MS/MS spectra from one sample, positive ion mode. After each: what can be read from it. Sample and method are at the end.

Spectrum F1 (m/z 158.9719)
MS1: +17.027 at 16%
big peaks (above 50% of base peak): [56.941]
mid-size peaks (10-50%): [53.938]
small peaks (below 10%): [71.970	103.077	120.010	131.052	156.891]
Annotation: Reads as inorganic or metal-containing ion. Elutes at 1519 s. Energy setting: 20.

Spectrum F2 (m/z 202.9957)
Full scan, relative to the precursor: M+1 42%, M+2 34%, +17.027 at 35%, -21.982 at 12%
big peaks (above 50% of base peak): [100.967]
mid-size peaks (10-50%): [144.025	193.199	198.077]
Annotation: Reads as inorganic or metal-containing ion. This scan alone may not settle the call. Elutes at 1519 s. Energy setting: 20.

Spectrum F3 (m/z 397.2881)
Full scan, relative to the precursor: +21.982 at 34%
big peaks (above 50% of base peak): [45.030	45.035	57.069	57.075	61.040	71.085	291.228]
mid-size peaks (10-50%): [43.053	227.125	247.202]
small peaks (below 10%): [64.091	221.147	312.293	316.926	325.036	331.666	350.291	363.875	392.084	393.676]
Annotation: Fragments with one fitting formula: 71.085 C5H11+, 57.069 C4H9+, 45.035 C2H5O+, 43.053 C3H7+. No formula scored well. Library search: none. Elutes at 1519 s. Energy setting: 20.

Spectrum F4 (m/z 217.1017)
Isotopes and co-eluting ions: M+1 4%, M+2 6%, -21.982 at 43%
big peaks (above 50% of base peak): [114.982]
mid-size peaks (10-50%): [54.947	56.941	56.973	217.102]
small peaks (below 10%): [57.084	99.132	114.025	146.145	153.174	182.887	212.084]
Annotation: Reads as inorganic or metal-containing ion. This scan alone may not settle the call. Elutes at 1519 s. Energy setting: 20.

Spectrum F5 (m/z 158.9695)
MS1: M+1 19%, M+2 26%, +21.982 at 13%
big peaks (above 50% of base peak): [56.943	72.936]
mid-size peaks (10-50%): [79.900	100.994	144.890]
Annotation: Reads as inorganic or metal-containing ion. Elutes at 1519 s. Energy setting: 20.

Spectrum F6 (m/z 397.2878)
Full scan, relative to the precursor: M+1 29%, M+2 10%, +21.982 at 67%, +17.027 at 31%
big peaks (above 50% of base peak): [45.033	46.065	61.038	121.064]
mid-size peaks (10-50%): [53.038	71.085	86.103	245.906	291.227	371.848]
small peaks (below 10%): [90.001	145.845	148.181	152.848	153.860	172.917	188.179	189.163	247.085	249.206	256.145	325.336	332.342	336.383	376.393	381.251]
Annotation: Fragments with one fitting formula: 71.085 C5H11+, 46.065 C2H8N+, 45.033 C2H5O+. No formula scored well. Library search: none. Elutes at 1520 s. Energy setting: 20.

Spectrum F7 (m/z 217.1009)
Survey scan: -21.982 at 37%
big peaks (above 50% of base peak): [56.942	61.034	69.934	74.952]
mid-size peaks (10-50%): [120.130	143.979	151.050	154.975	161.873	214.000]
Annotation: Reads as inorganic or metal-containing ion. This scan alone may not settle the call. Elutes at 1520 s. Energy setting: 20.

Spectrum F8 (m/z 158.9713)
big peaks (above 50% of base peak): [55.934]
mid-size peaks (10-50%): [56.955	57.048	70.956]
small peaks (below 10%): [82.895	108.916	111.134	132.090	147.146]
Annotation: Reads as inorganic or metal-containing ion. Elutes at 1520 s. Energy setting: 20.

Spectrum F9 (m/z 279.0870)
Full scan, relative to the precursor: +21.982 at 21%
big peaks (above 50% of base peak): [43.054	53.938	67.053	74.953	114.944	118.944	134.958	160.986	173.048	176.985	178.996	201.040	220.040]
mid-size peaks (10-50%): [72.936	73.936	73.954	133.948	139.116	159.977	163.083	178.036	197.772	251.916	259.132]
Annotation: Mass differences fit C6H6 to 201.040. Fragments with one fitting formula: 43.054 C3H7+. No formula scored well. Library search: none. Elutes at 1520 s. Energy setting: 20.

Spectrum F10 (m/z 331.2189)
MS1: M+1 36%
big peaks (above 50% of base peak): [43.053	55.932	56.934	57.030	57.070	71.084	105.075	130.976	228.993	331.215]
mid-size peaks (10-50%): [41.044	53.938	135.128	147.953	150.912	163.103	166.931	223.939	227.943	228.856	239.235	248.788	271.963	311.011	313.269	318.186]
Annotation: Fragments with one fitting formula: 71.084 C5H11+, 57.070 C4H9+, 43.053 C3H7+. No formula scored well. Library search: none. Elutes at 1520 s. Energy setting: 20.

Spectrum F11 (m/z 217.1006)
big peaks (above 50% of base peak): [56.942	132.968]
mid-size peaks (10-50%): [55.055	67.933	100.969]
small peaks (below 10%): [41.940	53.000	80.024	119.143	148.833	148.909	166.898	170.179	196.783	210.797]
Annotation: Reads as inorganic or metal-containing ion. This scan alone may not settle the call. Elutes at 1520 s. Energy setting: 20.

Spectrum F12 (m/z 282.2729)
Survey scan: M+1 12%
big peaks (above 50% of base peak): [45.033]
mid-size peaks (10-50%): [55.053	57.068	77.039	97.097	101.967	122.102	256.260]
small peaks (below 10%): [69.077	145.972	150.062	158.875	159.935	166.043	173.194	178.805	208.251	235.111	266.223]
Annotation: Fragments with one fitting formula: 57.068 C4H9+, 55.053 C4H7+, 45.033 C2H5O+. No formula scored well. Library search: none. Elutes at 1520 s. Energy setting: 20.

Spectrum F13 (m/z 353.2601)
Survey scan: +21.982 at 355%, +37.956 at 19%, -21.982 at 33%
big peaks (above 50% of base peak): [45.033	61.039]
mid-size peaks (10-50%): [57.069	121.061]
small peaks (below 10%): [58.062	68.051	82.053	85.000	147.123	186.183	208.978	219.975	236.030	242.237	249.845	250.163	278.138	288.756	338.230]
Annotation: Fragments with one fitting formula: 147.123 C5H15N4O+, 57.069 C4H9+, 45.033 C2H5O+. Formula candidates: C20H37N2OS+, score 0.12. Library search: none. Elutes at 1521 s. Energy setting: 20.

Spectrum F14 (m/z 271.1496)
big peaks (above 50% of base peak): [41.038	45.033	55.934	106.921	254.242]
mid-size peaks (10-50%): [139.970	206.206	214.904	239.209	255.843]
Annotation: Fragments with one fitting formula: 45.033 C2H5O+, 41.038 C3H5+. No formula scored well. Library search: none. Elutes at 1521 s. Energy setting: 20.

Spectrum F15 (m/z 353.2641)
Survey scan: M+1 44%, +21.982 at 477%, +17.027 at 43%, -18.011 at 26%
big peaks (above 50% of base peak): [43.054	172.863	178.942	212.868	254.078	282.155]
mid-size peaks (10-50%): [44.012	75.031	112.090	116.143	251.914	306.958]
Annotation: Fragments with one fitting formula: 116.143 C7H18N+, 43.054 C3H7+. No formula scored well. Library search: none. Elutes at 1521 s. Energy setting: 20.

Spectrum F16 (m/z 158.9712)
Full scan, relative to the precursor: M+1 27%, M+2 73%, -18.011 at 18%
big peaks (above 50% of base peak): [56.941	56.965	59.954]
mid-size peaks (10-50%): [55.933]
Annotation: Reads as inorganic or metal-containing ion. Elutes at 1521 s. Energy setting: 20.

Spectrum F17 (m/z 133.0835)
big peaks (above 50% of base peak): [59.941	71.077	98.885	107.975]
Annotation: Best ion formula, uncertain: C6H13O3+. This scan alone may not settle the call. Much of the strong signal is not assigned to this ion. Elutes at 1521 s. Energy setting: 20.

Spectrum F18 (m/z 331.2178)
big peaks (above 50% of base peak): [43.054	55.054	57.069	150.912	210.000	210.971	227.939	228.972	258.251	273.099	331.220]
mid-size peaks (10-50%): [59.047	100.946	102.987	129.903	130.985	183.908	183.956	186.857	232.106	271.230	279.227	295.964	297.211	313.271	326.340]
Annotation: Fragments with one fitting formula: 59.047 C3H7O+, 57.069 C4H9+, 55.054 C4H7+, 43.054 C3H7+. No formula scored well. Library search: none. Elutes at 1521 s. Energy setting: 20.

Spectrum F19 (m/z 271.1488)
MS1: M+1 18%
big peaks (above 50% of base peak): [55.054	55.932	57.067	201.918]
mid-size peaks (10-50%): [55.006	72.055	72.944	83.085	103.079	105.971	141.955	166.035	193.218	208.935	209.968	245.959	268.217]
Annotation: Fragments with one fitting formula: 83.085 C6H11+, 55.054 C4H7+. No formula scored well. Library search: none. Elutes at 1522 s. Energy setting: 20.

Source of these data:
Sample origin: Homo sapiens
Mass spectrometer: Bruker TIMS tof MS
This injection: extract: FASP filtrate; material: urine; sample source: Urine; factor: Metabolite peak Area; chromatography: Reversed phase; Bruker Intensity Solo 1.8 C18-2 (2.1 × 100 mm 1.8 μm 90 Å)
Study: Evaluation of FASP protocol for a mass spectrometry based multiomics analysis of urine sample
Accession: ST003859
